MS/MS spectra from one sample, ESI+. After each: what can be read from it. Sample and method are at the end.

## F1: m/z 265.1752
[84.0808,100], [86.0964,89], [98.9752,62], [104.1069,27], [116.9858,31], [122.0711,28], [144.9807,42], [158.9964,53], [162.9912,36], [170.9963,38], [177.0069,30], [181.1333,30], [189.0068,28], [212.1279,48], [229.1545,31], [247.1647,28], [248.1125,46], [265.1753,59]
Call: Ion formula probably C11H25N2O5+. Elutes at 15 s.

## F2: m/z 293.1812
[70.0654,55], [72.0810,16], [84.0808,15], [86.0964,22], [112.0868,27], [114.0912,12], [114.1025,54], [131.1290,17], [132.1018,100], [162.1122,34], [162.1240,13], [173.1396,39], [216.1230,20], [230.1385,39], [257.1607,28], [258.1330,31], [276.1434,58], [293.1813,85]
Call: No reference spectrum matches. Candidate ion formulas, none certain: C11H25N4O5+ (100% of fragment height). Mass differences fit 2 H2O to 257.1607, C6H10O5 to 131.1290. By mass alone: 173.1396 C7H17N4O+, 162.1240 C6H16N3O2+, 162.1122 C7H16NO3+, 132.1018 C6H14NO2+, 131.1290 C5H15N4+, 114.1025 C5H12N3+, 114.0912 C6H12NO+, 112.0868 C5H10N3+, 86.0964 C5H12N+, 84.0808 C5H10N+, 72.0810 C4H10N+, 70.0654 C4H8N+. Possible markers: 86.0964 (leucine or isoleucine immonium), 84.0808 (lysine or pipecolate immonium), 70.0654 (proline immonium). Elutes at 15 s.

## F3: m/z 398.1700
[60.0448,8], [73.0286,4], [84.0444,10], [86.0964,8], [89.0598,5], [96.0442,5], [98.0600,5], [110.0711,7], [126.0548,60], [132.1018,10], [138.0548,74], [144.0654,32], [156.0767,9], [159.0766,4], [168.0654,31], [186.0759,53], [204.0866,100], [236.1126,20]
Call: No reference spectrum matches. Candidate ion formulas, none certain: C21H24N3O5+ (94% of fragment height). The first would be C21H23N3O5 as [M+H]+. Under C21H24N3O5+: main product ions: 204.0866 C8H14NO5+, 186.0759 C8H12NO4+, 168.0654 C8H10NO3+, 159.0766 C6H11N2O3+, 156.0767 C6H10N3O2+, 144.0654 C6H10NO3+, 138.0548 C7H8NO2+, 132.1018 C6H14NO2+, 126.0548 C6H8NO2+, 110.0711 C5H8N3+, 98.0600 C5H8NO+, 96.0442 C5H6NO+, 86.0964 C5H12N+, 84.0444 C4H6NO+, 73.0286 C3H5O2+, 60.0448 C2H6NO+. Elutes at 21 s.

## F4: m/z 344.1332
[70.0653,10] C4H8N+, [89.0597,18] C4H9O2+, [97.0284,11] C5H5O2+, [107.0490,11] C7H7O+, [112.0505,20], [123.0439,14] C7H7O2+, [127.0388,13] C6H7O3+, [133.0858,11] C6H13O3+, [136.0756,32] C8H10NO+, [147.0440,12] C9H7O2+, [148.0755,32] C9H10NO+, [165.0545,43] C9H9O3+, [182.0811,35] C9H12NO3+, [194.0811,14] C10H12NO3+, [260.0914,19] C14H14NO4+, [280.1173,50] C14H18NO5+, [308.1119,65] C15H18NO6+, [326.1229,100] C15H20NO7+
Call: Likely N-Fructosyl tyrosine, O=C(O)C(Cc1ccc(O)cc1)NCC1(O)OC(CO)C(O)C1O or a close isomer (C15H21NO8, [M+H]+). Likely class: Carboxylic acids and derivatives. (p = 0.81). Elutes at 22 s.
Chance of each structure for C15H21NO8 [M+H]+: N-(1-deoxy-fructopyranos-1-yl)-tyrosine betaine, O=C(O)C(Cc1ccc(O)cc1)NCC1(O)OCC(O)C(O)C1O 0.18 | N-Fructosyl tyrosine, O=C(O)C(Cc1ccc(O)cc1)NCC1(O)OC(CO)C(O)C1O 0.17 | O=C(O)C(Cc1ccc(O)cc1)NCC(=O)C(O)C(O)C(O)CO 0.03 | not listed 0.62

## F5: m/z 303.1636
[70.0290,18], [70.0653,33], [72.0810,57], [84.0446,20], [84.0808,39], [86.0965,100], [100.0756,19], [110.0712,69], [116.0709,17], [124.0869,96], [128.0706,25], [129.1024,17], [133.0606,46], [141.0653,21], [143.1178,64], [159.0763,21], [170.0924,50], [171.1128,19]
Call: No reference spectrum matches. Formula: undetermined. By mass alone: 143.1178 C7H15N2O+, 129.1024 C6H13N2O+, 124.0869 C6H10N3+, 116.0709 C5H10NO2+, 110.0712 C5H8N3+, 100.0756 C5H10NO+, 86.0965 C5H12N+, 84.0808 C5H10N+, 84.0446 C4H6NO+, 72.0810 C4H10N+, 70.0653 C4H8N+, 70.0290 C3H4NO+. Possible markers: 110.0712 (histidine immonium), 86.0965 (leucine or isoleucine immonium), 84.0808 (lysine or pipecolate immonium). Elutes at 25 s.

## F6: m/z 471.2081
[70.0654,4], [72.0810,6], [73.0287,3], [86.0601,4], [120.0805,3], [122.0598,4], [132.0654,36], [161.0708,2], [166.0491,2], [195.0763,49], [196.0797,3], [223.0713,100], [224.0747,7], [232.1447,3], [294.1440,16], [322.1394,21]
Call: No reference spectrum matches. Candidate ion formulas, none certain: C20H31N4O9+ (98% of fragment height). By mass alone: 132.0654 C5H10NO3+, 72.0810 C4H10N+. Elutes at 30 s.

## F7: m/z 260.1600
[70.0661,11], [83.0604,24] C4H7N2+, [84.0444,29] C4H6NO+, [84.0808,11] C5H10N+, [86.0964,85] C5H12N+, [128.0705,14] C6H10NO2+, [129.0657,15] C5H9N2O2+, [130.0864,9] C6H12NO2+, [132.1018,28] C6H14NO2+, [142.0862,8] C7H12NO2+, [143.1175,14] C7H15N2O+, [157.1335,16] C8H17N2O+, [168.1381,17] C10H18NO+, [196.1463,9], [197.1283,56] C10H17N2O2+, [214.1436,100], [242.1505,57] C11H20N3O3+, [243.1332,28] C11H19N2O4+
Call: C11H22N3O4+; most likely C11H21N3O4 as [M+H]+. No structure assigned. Likely class: Carboxylic acids and derivatives. (p = 0.92). Elutes at 30 s.
Chance of each structure for C11H21N3O4 [M+H]+: Gln-Ile, CCC(C)C(NC(=O)C(N)CCC(N)=O)C(=O)O 0.10 | Gln-Leu, CC(C)CC(NC(=O)C(N)CCC(N)=O)C(=O)O 0.06 | not listed 0.84

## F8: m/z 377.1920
[70.0654,16] C4H8N+, [72.0810,16] C4H10N+, [84.0808,9] C5H10N+, [86.0965,20] C5H12N+, [116.0705,37] C5H10NO2+, [150.0913,28] C9H12NO+, [180.1014,10] C10H14NO2+, [198.1126,16] C10H16NO3+, [199.1204,7], [201.1244,9], [215.1389,21] C10H19N2O3+, [216.1232,81] C10H18NO4+, [242.1026,7] C11H16NO5+, [293.1488,98] C15H21N2O4+, [323.1601,9] C16H23N2O5+, [341.1707,100] C16H25N2O6+, [342.1744,8], [359.1810,29] C16H27N2O7+
Call: C16H29N2O8+; most likely C16H28N2O8 as [M+H]+. No structure assigned. (p = 0.90). Elutes at 30 s.
Chance of each structure for C16H28N2O8 [M+H]+: CC(C)C(NCC(=O)C(O)C(O)C(O)CO)C(=O)N1CCCC1C(=O)O (in silico) 0.09 | CC(C)C(NCC1(O)OC(CO)C(O)C1O)C(=O)N1CCCC1C(=O)O (in silico) 0.05 | not listed 0.86

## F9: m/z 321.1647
[70.0654,9] C4H8N+, [72.0809,8] C4H10N+, [85.0284,11] C4H5O2+, [86.0965,15] C5H12N+, [109.0284,13] C6H5O2+, [116.0707,7] C5H10NO2+, [126.0548,15] C6H8NO2+, [127.0392,6] C6H7O3+, [138.0549,100] C7H8NO2+, [141.0546,18] C7H9O3+, [144.0656,18] C6H10NO3+, [168.0655,34] C8H10NO3+, [173.1284,24] C8H17N2O2+, [186.0760,37] C8H12NO4+, [258.1331,5] C12H20NO5+, [276.1074,34] C11H18NO7+, [286.1294,5] C13H20NO6+, [304.1386,5] C13H22NO7+
Call: C13H25N2O7+; most likely C13H24N2O7 as [M+H]+. No structure assigned. (p = 0.78). Elutes at 31 s.

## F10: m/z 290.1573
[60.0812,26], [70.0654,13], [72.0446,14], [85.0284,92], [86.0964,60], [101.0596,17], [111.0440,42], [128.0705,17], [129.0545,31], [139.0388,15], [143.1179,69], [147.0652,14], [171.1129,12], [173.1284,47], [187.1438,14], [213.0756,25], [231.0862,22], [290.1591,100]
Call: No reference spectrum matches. Formula: undetermined. By mass alone: 173.1284 C8H17N2O2+, 171.1129 C8H15N2O2+, 143.1179 C7H15N2O+, 86.0964 C5H12N+, 85.0284 C4H5O2+, 72.0446 C3H6NO+, 70.0654 C4H8N+, 60.0812 C3H10N+. Possible markers: 86.0964 (leucine or isoleucine immonium), 85.0284 (the acylcarnitine marker). Elutes at 32 s.

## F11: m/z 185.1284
[79.0543,11] C6H7+, [84.9597,24], [85.0284,34] C4H5O2+, [85.0648,12] C5H9O+, [93.0699,14] C7H9+, [97.0647,12] C6H9O+, [98.0600,13] C5H8NO+, [107.0855,11] C8H11+, [109.0647,17] C7H9O+, [114.0549,16] C5H8NO2+, [121.0647,23] C8H9O+, [125.0596,34] C7H9O2+, [125.1073,24] C7H13N2+, [126.0913,100] C7H12NO+, [139.0754,14] C8H11O2+, [141.0546,13], [143.1178,13] C7H15N2O+, [185.1282,21] precursor
Call: C9H17N2O2+; most likely C9H16N2O2 as [M+H]+. No structure assigned. A better scan would help confirm this. (p = 0.76). Elutes at 34 s.
Chance of each structure for C9H16N2O2 [M+H]+: N-[3-(2-oxopyrrolidin-1-yl)propyl]acetamide, CC(=O)NCCCN1CCCC1=O 0.42 | not listed 0.58

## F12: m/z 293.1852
[60.0812,4] C3H10N+, [70.0654,5] C4H8N+, [84.0808,13] C5H10N+, [85.0284,1], [105.0334,57] C7H5O+, [106.0367,2], [112.0867,2], [122.0599,5] C7H8NO+, [130.0862,4] C6H12NO2+, [134.0597,1], [188.1068,8] C12H14NO+, [190.1223,3] C12H16NO+, [216.1025,2], [234.1124,8] C13H16NO3+, [293.1853,100] precursor
Call: C16H25N2O3+; most likely C16H25N2O3 as [M]+. No structure assigned. (p = 0.84). Elutes at 56 s.
Chance of each structure for C16H25N2O3 [M]+: C[N+](C)(C)CCCCC(NC(=O)c1ccccc1)C(=O)O (in silico) 0.15 | not listed 0.85

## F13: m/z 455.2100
[70.0289,2], [70.0653,8] C4H8N+, [72.0810,6] C4H10N+, [116.0705,38] C5H10NO2+, [120.0808,3], [122.0598,3], [195.0763,49] C9H11N2O3+, [196.0796,2], [223.0713,100] C10H11N2O4+, [224.0748,5], [232.1443,2], [282.1166,2], [294.1440,16] C14H20N3O4+, [322.1393,23] C15H20N3O5+
Call: C18H32N4NaO8+; most likely C18H32N4O8 as [M+Na]+. No structure assigned. Another ion of the same compound would help confirm this. (p = 0.74). Elutes at 82 s.

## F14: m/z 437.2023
[70.0654,15] C4H8N+, [72.0810,9] C4H10N+, [86.0964,6] C5H12N+, [116.0705,42] C5H10NO2+, [133.0648,15] C9H9O+, [134.0680,2], [137.0597,21] C8H9O2+, [165.0910,13] C10H13O2+, [183.1012,7] C10H15O3+, [195.0763,57] C9H11N2O3+, [223.0713,100] C10H11N2O4+, [224.0744,5], [232.1451,3], [251.1245,3], [257.1380,12], [258.1418,3], [294.1441,15] C14H20N3O4+, [322.1392,17] C15H20N3O5+
Call: Ion formula probably C18H30N4NaO7+. Another ion of the same compound would help confirm this. (p = 0.62). Elutes at 101 s.

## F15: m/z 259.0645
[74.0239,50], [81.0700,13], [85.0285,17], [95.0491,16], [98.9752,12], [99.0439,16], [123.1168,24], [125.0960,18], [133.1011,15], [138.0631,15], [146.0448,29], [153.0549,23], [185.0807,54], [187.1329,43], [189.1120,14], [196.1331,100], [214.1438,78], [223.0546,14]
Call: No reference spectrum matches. Formula: undetermined. By mass alone: 153.0549 C8H9O3+, 133.1011 C10H13+, 125.0960 C8H13O+, 123.1168 C9H15+, 99.0439 C5H7O2+, 95.0491 C6H7O+, 85.0285 C4H5O2+, 81.0700 C6H9+, 74.0239 C2H4NO2+. Elutes at 101 s.

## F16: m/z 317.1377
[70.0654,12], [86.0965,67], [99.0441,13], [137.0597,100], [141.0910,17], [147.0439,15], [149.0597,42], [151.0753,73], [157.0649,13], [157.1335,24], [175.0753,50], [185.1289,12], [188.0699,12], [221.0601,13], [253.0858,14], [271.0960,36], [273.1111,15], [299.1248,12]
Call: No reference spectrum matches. Candidate ion formulas, none certain: C12H22N4O4P+ (96% of fragment height). The first would be C12H21N4O4P as [M+H]+. Under C12H22N4O4P+: fragment formulas: 273.1111 C10H18N4O3P+, 271.0960 C10H16N4O3P+, 157.1335 C8H17N2O+, 86.0965 C5H12N+, 70.0654 C4H8N+. Mass differences fit C2H6O to 271.0960. Elutes at 118 s.

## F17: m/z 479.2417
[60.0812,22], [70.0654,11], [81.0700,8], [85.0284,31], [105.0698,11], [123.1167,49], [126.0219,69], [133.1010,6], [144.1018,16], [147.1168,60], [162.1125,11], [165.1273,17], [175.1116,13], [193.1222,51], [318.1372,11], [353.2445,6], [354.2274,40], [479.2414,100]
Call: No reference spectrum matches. Candidate ion formulas, none certain: C21H39N2O8S+ (100% of fragment height). Under C21H39N2O8S+: main product ions: 354.2274 C19H32NO5+, 353.2445 C19H33N2O4+, 318.1372 C14H24NO5S+, 193.1222 C12H17O2+, 175.1116 C12H15O+, 165.1273 C11H17O+, 162.1125 C7H16NO3+, 147.1168 C11H15+, 144.1018 C7H14NO2+, 133.1010 C10H13+, 126.0219 C2H8NO3S+, 123.1167 C9H15+, 105.0698 C8H9+, 85.0284 C4H5O2+, 81.0700 C6H9+, 70.0654 C4H8N+, 60.0812 C3H10N+. Elutes at 132 s.

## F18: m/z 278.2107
[58.0655,10] C3H8N+, [69.0337,22] C4H5O+, [70.0371,3], [70.0654,5] C4H8N+, [87.0440,20] C4H7O2+, [88.0473,3], [91.0542,52] C7H7+, [105.0546,4], [112.0868,4], [161.0957,4] C11H13O+, [179.1066,3] C11H15O2+, [186.1488,26] C10H20NO2+, [197.1169,5], [214.0859,3], [215.1268,3], [225.1122,3], [243.1221,10], [278.2107,100] precursor
Call: C17H28NO2+; most likely C17H27NO2 as [M+H]+. No structure assigned. (p = 0.81). Elutes at 134 s.

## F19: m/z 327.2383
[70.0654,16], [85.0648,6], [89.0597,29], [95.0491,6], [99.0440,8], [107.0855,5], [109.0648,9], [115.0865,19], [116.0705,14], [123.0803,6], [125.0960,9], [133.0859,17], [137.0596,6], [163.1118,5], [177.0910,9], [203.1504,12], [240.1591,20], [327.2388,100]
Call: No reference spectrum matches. Formula: undetermined. By mass alone: 125.0960 C8H13O+, 123.0803 C8H11O+, 116.0705 C5H10NO2+, 115.0865 C5H11N2O+, 109.0648 C7H9O+, 107.0855 C8H11+, 99.0440 C5H7O2+, 95.0491 C6H7O+, 89.0597 C4H9O2+, 85.0648 C5H9O+, 70.0654 C4H8N+. Possible markers: 89.0597 (polyethylene glycol unit), 70.0654 (proline immonium). Elutes at 136 s.

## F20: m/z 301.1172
[142.0862,3], [148.0757,3], [188.0917,3], [210.0914,4], [227.0824,9], [227.1177,17] C14H15N2O+, [238.0860,3], [240.0890,7], [241.0975,5] C14H13N2O2+, [242.1047,3], [255.1126,100] C15H15N2O2+, [256.1163,7], [257.1282,2], [266.0809,2], [268.0838,3], [283.1073,9] C16H15N2O3+, [301.1177,12] precursor
Call: C16H17N2O4+; most likely C16H16N2O4 as [M+H]+. No structure assigned. (p = 0.83). Elutes at 148 s.
Chance of each structure for C16H16N2O4 [M+H]+: C=CC1=C(C)C(=CC2=C(C)C(=CCC(=O)O)C(=O)N2)NC1=O (in silico) 0.05 | C=CC1=C(C)C(=O)NC1=CC1=C(C)C(=CCC(=O)O)C(=O)N1 (in silico) 0.05 | not listed 0.90

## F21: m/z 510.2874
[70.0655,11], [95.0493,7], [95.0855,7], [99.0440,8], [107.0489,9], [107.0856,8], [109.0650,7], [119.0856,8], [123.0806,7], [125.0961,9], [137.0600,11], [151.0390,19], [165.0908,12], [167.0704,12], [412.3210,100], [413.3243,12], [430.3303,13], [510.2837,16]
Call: Ion formula probably C21H45NNaO11+. Another ion of the same compound would help confirm this. Some main peaks are unassigned, so the spectrum may be mixed. Elutes at 158 s.

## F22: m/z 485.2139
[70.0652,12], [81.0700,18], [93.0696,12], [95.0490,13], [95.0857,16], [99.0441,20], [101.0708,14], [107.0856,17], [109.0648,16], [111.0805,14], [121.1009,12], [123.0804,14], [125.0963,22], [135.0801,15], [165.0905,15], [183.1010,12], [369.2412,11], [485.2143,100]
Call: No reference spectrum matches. Formula: undetermined. By mass alone: 125.0963 C8H13O+, 123.0804 C8H11O+, 121.1009 C9H13+, 111.0805 C7H11O+, 109.0648 C7H9O+, 107.0856 C8H11+, 101.0708 C4H9N2O+, 99.0441 C5H7O2+, 95.0857 C7H11+, 95.0490 C6H7O+, 93.0696 C7H9+, 81.0700 C6H9+, 70.0652 C4H8N+. Possible markers: 70.0652 (proline immonium). Elutes at 165 s.

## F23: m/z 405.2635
[81.0701,40] C6H9+, [93.0699,36] C7H9+, [95.0854,44] C7H11+, [99.0441,39] C5H7O2+, [107.0856,48] C8H11+, [109.0649,40] C7H9O+, [109.1012,32] C8H13+, [119.0855,30] C9H11+, [121.1012,29] C9H13+, [123.0806,37] C8H11O+, [125.0963,42] C8H13O+, [131.0855,31] C10H11+, [133.1011,32] C10H13+, [157.1012,31] C12H13+, [281.2252,32] C21H29+, [351.2319,89] C24H31O2+, [369.2432,100] C24H33O3+, [387.2565,71]
Call: C24H37O5+; most likely C24H36O5 as [M+H]+. No structure assigned. (p = 0.84). Elutes at 166 s.

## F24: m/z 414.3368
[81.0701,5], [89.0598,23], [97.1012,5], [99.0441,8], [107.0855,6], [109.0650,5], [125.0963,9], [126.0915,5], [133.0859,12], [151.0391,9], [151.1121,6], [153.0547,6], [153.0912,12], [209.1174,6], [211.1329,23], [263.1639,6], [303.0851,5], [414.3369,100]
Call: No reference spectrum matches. Formula: undetermined. By mass alone: 153.0912 C9H13O2+, 153.0547 C8H9O3+, 151.1121 C10H15O+, 133.0859 C6H13O3+, 126.0915 C7H12NO+, 125.0963 C8H13O+, 109.0650 C7H9O+, 107.0855 C8H11+, 99.0441 C5H7O2+, 97.1012 C7H13+, 89.0598 C4H9O2+, 81.0701 C6H9+. Possible markers: 133.0859 (polyethylene glycol unit), 89.0598 (polyethylene glycol unit). Elutes at 168 s.

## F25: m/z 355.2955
[69.0702,6] C5H9+, [73.0286,9] C3H5O2+, [81.0700,11] C6H9+, [84.0808,20] C5H10N+, [89.0597,10], [93.0699,8] C7H9+, [95.0855,8] C7H11+, [105.0699,8] C8H9+, [107.0854,10] C8H11+, [121.1011,7] C9H13+, [130.0863,26] C6H12NO2+, [133.1011,9] C10H13+, [145.1012,14] C11H13+, [147.1168,12] C11H15+, [159.1169,16] C12H15+, [161.1324,7] C12H17+, [213.1638,8], [355.2961,100] precursor
Call: Ion formula probably C20H39N2O3+. (p = 0.78). Elutes at 178 s.

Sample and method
Source given for the study: environmental samples
Mass spectrometer: Q Exactive
Preparation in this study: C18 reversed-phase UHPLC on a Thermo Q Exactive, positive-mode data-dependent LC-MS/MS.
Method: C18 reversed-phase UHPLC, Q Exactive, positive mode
Data set: EMP 500 Metabolomics
